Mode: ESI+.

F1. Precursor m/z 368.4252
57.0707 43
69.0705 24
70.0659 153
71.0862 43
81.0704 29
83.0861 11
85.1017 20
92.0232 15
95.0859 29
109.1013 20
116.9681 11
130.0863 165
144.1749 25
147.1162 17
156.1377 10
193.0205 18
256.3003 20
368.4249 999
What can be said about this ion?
Best ion formula, uncertain: C25H54N+. Retention time: 6.1 min.

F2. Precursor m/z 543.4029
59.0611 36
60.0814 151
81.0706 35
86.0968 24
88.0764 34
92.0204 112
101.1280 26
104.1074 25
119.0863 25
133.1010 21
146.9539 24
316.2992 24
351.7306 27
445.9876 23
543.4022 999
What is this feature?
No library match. No formula scored well. Low-mass fragments fit 119.0863 C9H11+, 104.1074 C5H14NO+, 88.0764 C4H10NO+, 86.0968 C5H12N+, 81.0706 C6H9+, 60.0814 C3H10N+. Commonly read as 104.1074 (choline), 86.0968 (leucine or isoleucine immonium), though other structures fit. Retention time: 6.1 min.

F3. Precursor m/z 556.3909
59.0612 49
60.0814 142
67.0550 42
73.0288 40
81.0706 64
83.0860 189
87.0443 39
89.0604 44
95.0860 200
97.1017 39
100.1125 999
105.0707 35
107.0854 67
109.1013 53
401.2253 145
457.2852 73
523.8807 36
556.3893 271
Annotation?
Best ion formula, uncertain: C34H55NO3P+. (p = 0.63). Retention time: 6.1 min.
Peak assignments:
  60.0814 = C3H10N+
  67.0550 = C5H7+
  81.0706 = C6H9+
  83.0860 = C6H11+
  95.0860 = C7H11+
  100.1125 = C6H14N+
  107.0854 = C8H11+
  109.1013 = C8H13+
  401.2253 = C24H34O3P+
  556.3893 = C34H55NO3P+ precursor
Ranked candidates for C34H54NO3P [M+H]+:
  CC(C)(C)c1cc(C(C)(C)C)c2op(OCCCCCCN)oc3c(C(C)(C)C)cc(C(C)(C)C)cc3c2c1: 24%
  something else: 76%

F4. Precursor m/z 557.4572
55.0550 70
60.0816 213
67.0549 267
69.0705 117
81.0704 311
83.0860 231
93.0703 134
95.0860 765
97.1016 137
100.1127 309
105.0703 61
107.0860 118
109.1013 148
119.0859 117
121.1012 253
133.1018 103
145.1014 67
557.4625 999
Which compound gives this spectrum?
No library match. No formula scored well. Low-mass fragments fit 145.1014 C11H13+, 133.1018 C10H13+, 121.1012 C9H13+, 119.0859 C9H11+, 109.1013 C8H13+, 107.0860 C8H11+, 105.0703 C8H9+, 100.1127 C6H14N+, 97.1016 C7H13+, 95.0860 C7H11+, 93.0703 C7H9+, 83.0860 C6H11+, 81.0704 C6H9+, 69.0705 C5H9+, 67.0549 C5H7+. Retention time: 6.1 min.

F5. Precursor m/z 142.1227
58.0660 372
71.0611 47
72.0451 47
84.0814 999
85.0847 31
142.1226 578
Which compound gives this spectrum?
Ion C8H16NO+, likely [M+H]+ of C8H15NO; structure open. (p = 0.72). Retention time: 6.1 min.
Peak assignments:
  58.0660 = C3H8N+
  72.0451 = C3H6NO+
  84.0814 = C5H10N+
  142.1226 = C8H16NO+ precursor

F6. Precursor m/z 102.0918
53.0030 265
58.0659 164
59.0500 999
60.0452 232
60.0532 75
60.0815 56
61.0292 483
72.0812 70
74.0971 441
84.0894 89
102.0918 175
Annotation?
Best ion formula, uncertain: C5H12NO+. (p = 0.90). Retention time: 6.1 min.
Peak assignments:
  58.0659 = C3H8N+
  59.0500 = C3H7O+
  60.0452 = C2H6NO+
  60.0815 = C3H10N+
  72.0812 = C4H10N+
  74.0971 = C4H12N+
  102.0918 = C5H12NO+ precursor

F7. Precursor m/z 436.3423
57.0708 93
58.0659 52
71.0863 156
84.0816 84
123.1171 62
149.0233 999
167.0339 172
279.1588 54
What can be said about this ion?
Ion C26H46NO4+, likely [M+NH4]+ of C26H42O4; structure open. Class: Benzene and substituted derivatives. (p = 0.90). Retention time: 6.1 min.
Peak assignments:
  57.0708 = C4H9+
  71.0863 = C5H11+
  123.1171 = C9H15+
  149.0233 = C8H5O3+
  167.0339 = C8H7O4+
Ranked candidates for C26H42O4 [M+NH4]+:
  Dinonyl phthalate, CCCCCCCCCOC(=O)c1ccccc1C(=O)OCCCCCCCCC: 11%
  Octyl decyl phthalate, CCCCCCCCCCOC(=O)c1ccccc1C(=O)OCCCCCCCC: 5%
  1-O-heptyl 2-O-undecyl benzene-1,2-dicarboxylate, CCCCCCCCCCCOC(=O)c1ccccc1C(=O)OCCCCCCC: 4%
  bis(2-ethylheptyl) benzene-1,2-dicarboxylate, CCCCCC(CC)COC(=O)c1ccccc1C(=O)OCC(CC)CCCCC: 3%
  something else: 77%

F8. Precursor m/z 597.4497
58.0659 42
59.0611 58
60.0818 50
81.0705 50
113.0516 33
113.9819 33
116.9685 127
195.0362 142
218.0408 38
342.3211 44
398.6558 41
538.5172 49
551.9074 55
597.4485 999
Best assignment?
Best ion formula, uncertain: C36H62NaO5+. Another ion of the same compound would help confirm this. Retention time: 6.1 min.

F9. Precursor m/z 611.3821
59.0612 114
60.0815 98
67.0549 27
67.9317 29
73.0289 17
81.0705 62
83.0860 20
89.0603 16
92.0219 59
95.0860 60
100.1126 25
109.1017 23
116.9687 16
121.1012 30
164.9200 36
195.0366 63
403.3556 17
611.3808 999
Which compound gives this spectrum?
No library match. No formula scored well. Low-mass fragments fit 121.1012 C9H13+, 109.1017 C8H13+, 100.1126 C6H14N+, 95.0860 C7H11+, 89.0603 C4H9O2+, 83.0860 C6H11+, 81.0705 C6H9+, 73.0289 C3H5O2+, 67.0549 C5H7+, 60.0815 C3H10N+. Retention time: 6.2 min.

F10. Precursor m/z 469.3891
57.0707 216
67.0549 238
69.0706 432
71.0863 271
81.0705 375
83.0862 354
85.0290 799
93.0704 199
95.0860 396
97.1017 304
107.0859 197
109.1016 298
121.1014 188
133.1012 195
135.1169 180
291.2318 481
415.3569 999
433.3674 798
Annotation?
Best ion formula, uncertain: C28H53O5+. A better scan would help confirm this. (p = 0.72). Retention time: 6.2 min.
Peak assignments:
  57.0707 = C4H9+
  67.0549 = C5H7+
  69.0706 = C5H9+
  71.0863 = C5H11+
  81.0705 = C6H9+
  83.0862 = C6H11+
  85.0290 = C4H5O2+
  93.0704 = C7H9+
  95.0860 = C7H11+
  97.1017 = C7H13+
  107.0859 = C8H11+
  109.1016 = C8H13+
  121.1014 = C9H13+
  133.1012 = C10H13+
  135.1169 = C10H15+

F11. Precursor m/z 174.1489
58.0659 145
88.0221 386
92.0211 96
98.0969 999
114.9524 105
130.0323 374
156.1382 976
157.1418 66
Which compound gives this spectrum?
Ion formula C9H20NO2+; adduct and structure open. (p = 1.00). Retention time: 6.2 min.
Peak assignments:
  58.0659 = C3H8N+
  98.0969 = C6H12N+
  156.1382 = C9H18NO+
Ranked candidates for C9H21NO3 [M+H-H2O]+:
  Triisopropanolamine, CC(O)CN(CC(C)O)CC(C)O: 30%
  something else: 70%

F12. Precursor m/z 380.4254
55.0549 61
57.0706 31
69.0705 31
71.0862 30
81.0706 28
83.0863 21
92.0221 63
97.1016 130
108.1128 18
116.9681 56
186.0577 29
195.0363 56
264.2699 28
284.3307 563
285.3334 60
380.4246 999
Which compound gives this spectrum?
Ion formula C26H54N+; adduct and structure open. Retention time: 6.2 min.

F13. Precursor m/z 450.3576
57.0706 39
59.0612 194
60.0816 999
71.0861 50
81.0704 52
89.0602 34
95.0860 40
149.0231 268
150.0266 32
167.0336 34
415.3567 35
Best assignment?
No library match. No formula scored well. Low-mass fragments fit 81.0704 C6H9+, 71.0861 C5H11+. Retention time: 6.2 min.

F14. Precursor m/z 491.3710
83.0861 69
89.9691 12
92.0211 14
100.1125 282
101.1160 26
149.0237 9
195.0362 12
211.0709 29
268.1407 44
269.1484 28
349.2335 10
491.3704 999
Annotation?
Best ion formula, uncertain: C28H52NaO5+. Another ion of the same compound would help confirm this. Retention time: 6.2 min.

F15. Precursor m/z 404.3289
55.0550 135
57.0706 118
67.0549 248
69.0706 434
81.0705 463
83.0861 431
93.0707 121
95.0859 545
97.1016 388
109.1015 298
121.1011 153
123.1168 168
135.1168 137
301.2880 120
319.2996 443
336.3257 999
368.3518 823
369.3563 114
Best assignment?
Best ion formula, uncertain: C23H47ClNO2+. (p = 0.52). Retention time: 6.2 min.
Peak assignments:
  55.0550 = C4H7+
  57.0706 = C4H9+
  67.0549 = C5H7+
  69.0706 = C5H9+
  81.0705 = C6H9+
  83.0861 = C6H11+
  93.0707 = C7H9+
  95.0859 = C7H11+
  97.1016 = C7H13+
  109.1015 = C8H13+
  121.1011 = C9H13+
  123.1168 = C9H15+
  135.1168 = C10H15+

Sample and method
Sample origin: Homo sapiens
Acquired on: Q-Exactive MS
Study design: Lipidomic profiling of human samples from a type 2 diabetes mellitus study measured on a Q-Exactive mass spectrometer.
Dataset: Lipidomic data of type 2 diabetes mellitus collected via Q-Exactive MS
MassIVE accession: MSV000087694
